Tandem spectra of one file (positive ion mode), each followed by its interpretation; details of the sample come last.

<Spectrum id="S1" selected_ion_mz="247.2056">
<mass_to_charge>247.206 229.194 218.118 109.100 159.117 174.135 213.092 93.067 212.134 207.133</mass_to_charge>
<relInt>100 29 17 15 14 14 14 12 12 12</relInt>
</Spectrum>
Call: Composition C17H27O+; not identified further. RT = 357 s

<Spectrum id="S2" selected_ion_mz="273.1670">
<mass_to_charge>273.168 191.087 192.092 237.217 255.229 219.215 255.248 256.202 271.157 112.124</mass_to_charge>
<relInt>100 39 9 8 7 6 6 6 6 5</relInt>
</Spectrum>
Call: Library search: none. No confident formula. RT = 359 s

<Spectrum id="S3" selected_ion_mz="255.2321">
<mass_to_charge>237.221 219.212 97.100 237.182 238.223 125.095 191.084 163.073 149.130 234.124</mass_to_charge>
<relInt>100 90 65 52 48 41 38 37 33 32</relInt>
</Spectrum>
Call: Composition C16H31O2+; not identified further. RT = 360 s

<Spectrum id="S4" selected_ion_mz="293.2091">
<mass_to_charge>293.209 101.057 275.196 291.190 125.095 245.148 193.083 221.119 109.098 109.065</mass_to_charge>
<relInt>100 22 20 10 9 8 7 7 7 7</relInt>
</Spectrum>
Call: Best ion formula, uncertain: C18H29O3+. This scan alone may not settle the call. RT = 360 s

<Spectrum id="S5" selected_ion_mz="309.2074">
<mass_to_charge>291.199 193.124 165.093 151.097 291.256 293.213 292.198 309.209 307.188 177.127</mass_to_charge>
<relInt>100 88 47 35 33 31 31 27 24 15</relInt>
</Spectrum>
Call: Best ion formula, uncertain: C18H29O4+. RT = 363 s

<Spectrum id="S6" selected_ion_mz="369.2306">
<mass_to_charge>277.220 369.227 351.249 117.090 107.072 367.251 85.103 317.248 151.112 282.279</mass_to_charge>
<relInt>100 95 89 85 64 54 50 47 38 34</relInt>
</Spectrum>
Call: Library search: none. No confident formula. RT = 364 s

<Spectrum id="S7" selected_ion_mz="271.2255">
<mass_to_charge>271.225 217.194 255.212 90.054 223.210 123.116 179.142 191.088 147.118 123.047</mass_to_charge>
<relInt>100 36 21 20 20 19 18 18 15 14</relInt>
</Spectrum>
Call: Best ion formula, uncertain: C16H31O3+. RT = 365 s

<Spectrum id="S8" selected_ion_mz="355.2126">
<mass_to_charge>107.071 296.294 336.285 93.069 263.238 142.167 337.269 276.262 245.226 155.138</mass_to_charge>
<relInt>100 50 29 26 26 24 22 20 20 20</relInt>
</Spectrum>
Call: Best ion formula, uncertain: C16H35O6S+. This scan alone may not settle the call. Some main peaks are unassigned, so the spectrum may be mixed. RT = 365 s

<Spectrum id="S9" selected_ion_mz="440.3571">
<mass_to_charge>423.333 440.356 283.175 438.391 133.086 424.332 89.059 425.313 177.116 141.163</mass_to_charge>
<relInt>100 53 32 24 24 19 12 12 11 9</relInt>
<annotation>"C22H47O7+ (loss of NH3)" "C22H50NO7+ precursor" "C12H27O7+ (loss of C10H23N)" "" "C6H13O3+" "" "C4H9O2+" "" "" "C10H21+"</annotation>
</Spectrum>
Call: Best ion formula, uncertain: C22H50NO7+. This spectrum alone may not be enough to confirm it. RT = 367 s.
Structure candidates for C22H46O7 [M+NH4]+, most likely first: CCCCCCCCCCOCCOCCOCCOCCOCCOCCO (0.19); none of these (0.81)

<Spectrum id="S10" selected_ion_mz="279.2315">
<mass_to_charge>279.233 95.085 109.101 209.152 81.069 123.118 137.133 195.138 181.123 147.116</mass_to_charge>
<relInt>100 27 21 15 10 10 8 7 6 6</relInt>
<annotation>"C18H31O2+ precursor" "C7H11+ (loss of C11H20O2)" "C8H13+ (loss of C10H18O2)" "C13H21O2+ (loss of C5H10)" "C6H9+ (loss of C12H22O2)" "C9H15+ (loss of C9H16O2)" "C10H17+ (loss of C8H14O2)" "C12H19O2+ (loss of C6H12)" "C11H17O2+ (loss of C7H14)" "C11H15+ (loss of C7H16O2)"</annotation>
</Spectrum>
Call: Composition C18H31O2+; not identified further. Likely class: Fatty Acyls. RT = 369 s

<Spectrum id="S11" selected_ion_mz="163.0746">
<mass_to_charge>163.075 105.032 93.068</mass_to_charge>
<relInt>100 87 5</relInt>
<annotation>"C10H11O2+ precursor" "C7H5O+ (loss of C3H6O)" ""</annotation>
</Spectrum>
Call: Best ion formula, uncertain: C10H11O2+. This scan alone may not settle the call. RT = 370 s.
Structure candidates, most likely first: Allyl benzoate, C=CCOC(=O)c1ccccc1 as [M+H]+ (0.30); Benzoylacetone, CC(=O)CC(=O)c1ccccc1 as [M+H]+ (0.09); 3-hydroxypropyl benzoate, O=C(OCCCO)c1ccccc1 as [M+H-H2O]+ (0.05); none of these (0.56)

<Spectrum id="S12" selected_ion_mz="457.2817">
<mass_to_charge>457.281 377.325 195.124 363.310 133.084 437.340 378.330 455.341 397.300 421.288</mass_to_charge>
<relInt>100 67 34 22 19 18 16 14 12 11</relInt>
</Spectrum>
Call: Best ion formula, uncertain: C21H45O8S+. This scan alone may not settle the call. RT = 373 s

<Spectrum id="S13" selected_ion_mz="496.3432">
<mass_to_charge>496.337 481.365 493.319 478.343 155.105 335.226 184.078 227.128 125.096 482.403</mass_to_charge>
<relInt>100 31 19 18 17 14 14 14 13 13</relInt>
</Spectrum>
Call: Best ion formula, uncertain: C24H51NO7P+. This scan alone may not settle the call. RT = 373 s

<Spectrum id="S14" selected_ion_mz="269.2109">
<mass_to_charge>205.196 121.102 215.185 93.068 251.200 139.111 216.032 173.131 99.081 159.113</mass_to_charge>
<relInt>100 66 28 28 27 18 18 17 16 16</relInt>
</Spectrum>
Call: Composition C16H29O3+; not identified further. RT = 374 s

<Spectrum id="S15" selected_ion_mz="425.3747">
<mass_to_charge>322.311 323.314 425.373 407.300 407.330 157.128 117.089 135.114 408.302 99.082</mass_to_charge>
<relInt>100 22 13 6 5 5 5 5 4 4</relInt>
<annotation>"C21H40NO+ (loss of C4H9NO2)" "" "C25H49N2O3+ precursor" "" "" "" "" "C5H15N2O2+" "" ""</annotation>
</Spectrum>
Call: [M+H]+ of C25H48N2O3; a weak lead is CCCCCCCCC=CCCCCCCCC(=O)NCCC[N+](C)(C)CC(=O)[O-] or something close to it. RT = 375 s.
Structure candidates for C25H48N2O3 [M+H]+, most likely first: CCCCCCCCC=CCCCCCCCC(=O)NCCC[N+](C)(C)CC(=O)[O-] (0.62); none of these (0.38)

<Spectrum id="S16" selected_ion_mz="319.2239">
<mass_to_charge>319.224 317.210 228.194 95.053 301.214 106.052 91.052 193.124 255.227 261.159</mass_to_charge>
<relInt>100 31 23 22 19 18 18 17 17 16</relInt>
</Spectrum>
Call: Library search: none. No confident formula. Neutral losses: H2O to 301.214. RT = 375 s

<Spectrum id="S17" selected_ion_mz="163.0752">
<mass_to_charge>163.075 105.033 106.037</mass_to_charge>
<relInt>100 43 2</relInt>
<annotation>"C10H11O2+ precursor" "C7H5O+ (loss of C3H6O)" ""</annotation>
</Spectrum>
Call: Composition C10H11O2+; not identified further. RT = 378 s.
Structure candidates, most likely first: Allyl benzoate, C=CCOC(=O)c1ccccc1 as [M+H]+ (0.24); Benzoylacetone, CC(=O)CC(=O)c1ccccc1 as [M+H]+ (0.11); 3-hydroxypropyl benzoate, O=C(OCCCO)c1ccccc1 as [M+H-H2O]+ (0.06); none of these (0.59)

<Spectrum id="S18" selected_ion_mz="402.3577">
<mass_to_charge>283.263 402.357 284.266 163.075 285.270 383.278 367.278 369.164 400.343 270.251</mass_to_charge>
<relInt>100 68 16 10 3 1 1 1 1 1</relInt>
<annotation>"C18H35O2+ (loss of C5H13NO2)" "C23H48NO4+ precursor" "" "" "" "" "" "" "" ""</annotation>
</Spectrum>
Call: [M]+ of C23H48NO4; a weak lead is 2-hexadecanoyloxyethyl-bis(2-hydroxyethyl)-methylazanium, CCCCCCCCCCCCCCCC(=O)OCC[N+](C)(CCO)CCO or something close to it. RT = 378 s.
Structure candidates, most likely first: 2-hexadecanoyloxyethyl-bis(2-hydroxyethyl)-methylazanium, CCCCCCCCCCCCCCCC(=O)OCC[N+](C)(CCO)CCO as [M]+ (0.70); 2-[2-[2-(methylamino)ethoxy]ethoxy]ethyl hexadecanoate, CCCCCCCCCCCCCCCC(=O)OCCOCCOCCNC as [M+H]+ (0.03); none of these (0.27)

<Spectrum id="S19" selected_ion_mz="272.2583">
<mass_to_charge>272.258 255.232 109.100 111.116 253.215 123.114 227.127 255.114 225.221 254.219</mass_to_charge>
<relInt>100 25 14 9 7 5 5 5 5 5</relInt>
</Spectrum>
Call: C16H34NO2+; most likely C16H33NO2 as [M+H]+. No structure assigned. RT = 379 s

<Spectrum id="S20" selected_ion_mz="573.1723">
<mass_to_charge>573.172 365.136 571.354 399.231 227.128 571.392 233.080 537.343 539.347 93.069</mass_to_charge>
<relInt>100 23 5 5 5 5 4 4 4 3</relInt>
<annotation>"C30H30NaO10+ precursor" "" "" "" "C12H19O4+" "" "C13H13O4+" "" "" "C7H9+"</annotation>
</Spectrum>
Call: C30H30NaO10+; most likely C30H30O10 as [M+Na]+. No structure assigned. This ion alone may not settle the call. RT = 379 s

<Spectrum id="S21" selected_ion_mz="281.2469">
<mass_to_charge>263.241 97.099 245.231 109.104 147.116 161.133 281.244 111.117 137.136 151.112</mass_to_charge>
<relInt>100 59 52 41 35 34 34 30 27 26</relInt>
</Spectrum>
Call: Composition C18H33O2+; not identified further. Some main peaks are unassigned, so the spectrum may be mixed. RT = 382 s

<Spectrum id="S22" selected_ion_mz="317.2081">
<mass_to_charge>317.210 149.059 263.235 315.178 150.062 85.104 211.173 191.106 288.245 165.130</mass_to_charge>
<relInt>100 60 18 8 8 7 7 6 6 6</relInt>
<annotation>"C20H29O3+ precursor" "C9H9O2+ (loss of C11H20O)" "" "" "" "" "" "C12H15O2+ (loss of C8H14O)" "" ""</annotation>
</Spectrum>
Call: Best ion formula, uncertain: C20H29O3+. This scan alone may not settle the call. RT = 382 s

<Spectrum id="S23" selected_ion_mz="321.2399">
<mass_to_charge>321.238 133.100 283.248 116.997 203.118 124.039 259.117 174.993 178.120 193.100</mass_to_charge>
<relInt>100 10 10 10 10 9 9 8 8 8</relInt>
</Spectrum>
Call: Best ion formula, uncertain: C18H34NaO3+. This ion alone may not settle the call. RT = 385 s

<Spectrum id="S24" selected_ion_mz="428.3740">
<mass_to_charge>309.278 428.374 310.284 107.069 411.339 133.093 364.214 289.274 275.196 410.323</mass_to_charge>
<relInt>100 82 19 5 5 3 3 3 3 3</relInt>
<annotation>"C20H37O2+ (loss of C5H13NO2)" "C25H50NO4+ precursor" "" "C4H11O3+" "" "" "" "" "" ""</annotation>
</Spectrum>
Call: [M]+ of C25H50NO4; a weak lead is CCCCCCCCC=CCCCCCCCC(=O)OCC[N+](C)(CCO)CCO or something close to it. This scan alone may not settle the call. RT = 386 s.
Structure candidates for C25H50NO4 [M]+, most likely first: CCCCCCCCC=CCCCCCCCC(=O)OCC[N+](C)(CCO)CCO (0.53); none of these (0.47)

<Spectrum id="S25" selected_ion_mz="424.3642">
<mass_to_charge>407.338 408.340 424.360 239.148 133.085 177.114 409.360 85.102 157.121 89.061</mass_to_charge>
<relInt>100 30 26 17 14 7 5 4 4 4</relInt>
<annotation>"C22H47O6+ (loss of NH3)" "" "C22H50NO6+ precursor" "C10H23O6+ (loss of C12H27N)" "" "" "" "C6H13+" "C9H17O2+" ""</annotation>
</Spectrum>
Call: [M+NH4]+ of C22H46O6; probably Laureth-5, CCCCCCCCCCCCOCCOCCOCCOCCOCCO or a near isomer. Likely class: Organooxygen compounds. RT = 389 s.
Structure candidates for C22H46O6 [M+NH4]+, most likely first: Laureth-5, CCCCCCCCCCCCOCCOCCOCCOCCOCCO (0.78); CCCCCCCCC(C)CCOCCOCCOCCOCCOCCO (0.03); none of these (0.19)

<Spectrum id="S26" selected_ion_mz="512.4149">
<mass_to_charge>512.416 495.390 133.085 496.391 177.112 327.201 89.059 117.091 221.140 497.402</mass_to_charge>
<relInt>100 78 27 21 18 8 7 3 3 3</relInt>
<annotation>"C26H58NO8+ precursor" "C26H55O8+ (loss of NH3)" "C6H13O3+" "" "C8H17O4+" "C14H31O8+ (loss of C12H27N)" "C4H9O2+" "C6H13O2+" "" ""</annotation>
</Spectrum>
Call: [M+NH4]+ of C26H54O8; a weak lead is Dodecylheptaglycol, CCCCCCCCCCCCOCCOCCOCCOCCOCCOCCOCCO or something close to it. Likely class: Organooxygen compounds. RT = 390 s.
Structure candidates for C26H54O8 [M+NH4]+, most likely first: Dodecylheptaglycol, CCCCCCCCCCCCOCCOCCOCCOCCOCCOCCOCCO (0.67); none of these (0.33)

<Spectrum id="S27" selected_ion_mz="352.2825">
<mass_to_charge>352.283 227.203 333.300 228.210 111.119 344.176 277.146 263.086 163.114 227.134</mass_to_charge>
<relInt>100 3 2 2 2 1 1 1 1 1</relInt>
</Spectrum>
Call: Composition C19H39NNaO3+; not identified further. This ion alone may not settle the call. RT = 392 s

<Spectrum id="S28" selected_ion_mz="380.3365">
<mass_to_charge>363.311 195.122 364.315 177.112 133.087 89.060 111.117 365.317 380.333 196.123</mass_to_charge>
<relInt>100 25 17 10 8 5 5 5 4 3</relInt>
<annotation>"C20H43O5+ (loss of NH3)" "C8H19O5+ (loss of C12H27N)" "" "" "" "" "C8H15+" "" "C20H46NO5+ precursor" ""</annotation>
</Spectrum>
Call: [M+NH4]+ of C20H42O5; probably 3,6,9,12-Tetraoxatetracosan-1-ol, CCCCCCCCCCCCOCCOCCOCCOCCO or a near isomer. Likely class: Organooxygen compounds. RT = 394 s.
Structure candidates for C20H42O5 [M+NH4]+, most likely first: 3,6,9,12-Tetraoxatetracosan-1-ol, CCCCCCCCCCCCOCCOCCOCCOCCO (0.82); none of these (0.18)

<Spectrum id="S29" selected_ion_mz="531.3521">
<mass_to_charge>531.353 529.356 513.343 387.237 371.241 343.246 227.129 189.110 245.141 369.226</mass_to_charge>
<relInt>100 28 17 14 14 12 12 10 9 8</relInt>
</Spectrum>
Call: Best ion formula, uncertain: C26H52NaO9+. This ion alone may not settle the call. RT = 395 s

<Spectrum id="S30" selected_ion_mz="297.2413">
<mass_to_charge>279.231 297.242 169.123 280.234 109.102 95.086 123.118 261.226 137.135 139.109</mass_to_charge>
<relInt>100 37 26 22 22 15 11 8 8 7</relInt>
<annotation>"C18H31O2+ (loss of H2O)" "C18H33O3+ precursor" "C10H17O2+ (loss of C8H16O)" "" "" "C7H11+" "C9H15+ (loss of C9H18O3)" "" "" ""</annotation>
</Spectrum>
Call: Composition C18H33O3+; not identified further. This scan alone may not settle the call. RT = 396 s

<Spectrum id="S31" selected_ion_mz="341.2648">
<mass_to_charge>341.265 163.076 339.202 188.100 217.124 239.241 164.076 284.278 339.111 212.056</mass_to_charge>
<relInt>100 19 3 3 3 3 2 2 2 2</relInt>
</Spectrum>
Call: Composition C18H38NaO4+; not identified further. This ion alone may not settle the call. RT = 396 s

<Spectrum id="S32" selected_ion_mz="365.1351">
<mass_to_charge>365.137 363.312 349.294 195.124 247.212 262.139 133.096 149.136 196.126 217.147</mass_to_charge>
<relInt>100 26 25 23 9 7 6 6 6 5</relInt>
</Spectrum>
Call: Best ion formula, uncertain: C20H22NaO5+. This ion alone may not settle the call. RT = 396 s

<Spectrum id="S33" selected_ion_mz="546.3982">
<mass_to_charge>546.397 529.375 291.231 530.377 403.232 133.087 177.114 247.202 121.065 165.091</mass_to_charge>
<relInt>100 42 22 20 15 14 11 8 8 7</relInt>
<annotation>"C29H56NO8+ precursor" "C29H53O8+ (loss of NH3)" "C19H31O2+" "" "C20H35O8+ (loss of C9H21N)" "" "" "" "C8H9O+" "C10H13O2+"</annotation>
</Spectrum>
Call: Best ion formula, uncertain: C29H56NO8+. RT = 399 s

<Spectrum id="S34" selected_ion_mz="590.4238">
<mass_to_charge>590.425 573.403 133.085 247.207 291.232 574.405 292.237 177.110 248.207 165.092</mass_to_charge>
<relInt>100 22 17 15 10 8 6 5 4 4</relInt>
<annotation>"C31H60NO9+ precursor" "C31H57O9+ (loss of NH3)" "" "C17H27O+" "C19H31O2+" "" "C19H32O2+•" "" "" "C10H13O2+"</annotation>
</Spectrum>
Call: [M+NH4]+ of C31H56O9; best candidate, uncertain: CCCCCCCCCc1ccc(OCCOCCOCCOCCOCCOCCOCCOCCO)cc1. RT = 399 s.
Structure candidates for C31H56O9 [M+NH4]+, most likely first: CCCCCCCCCc1ccc(OCCOCCOCCOCCOCCOCCOCCOCCO)cc1 (0.68); none of these (0.32)

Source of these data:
Organism listed for the study: Homo sapiens
Mass spectrometer: maXis
Study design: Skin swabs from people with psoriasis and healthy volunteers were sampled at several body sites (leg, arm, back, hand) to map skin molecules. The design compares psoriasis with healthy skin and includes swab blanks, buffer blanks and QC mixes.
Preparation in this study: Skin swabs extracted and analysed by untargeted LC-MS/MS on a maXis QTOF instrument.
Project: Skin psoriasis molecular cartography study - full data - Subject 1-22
Keywords: Skin, Psoriasis
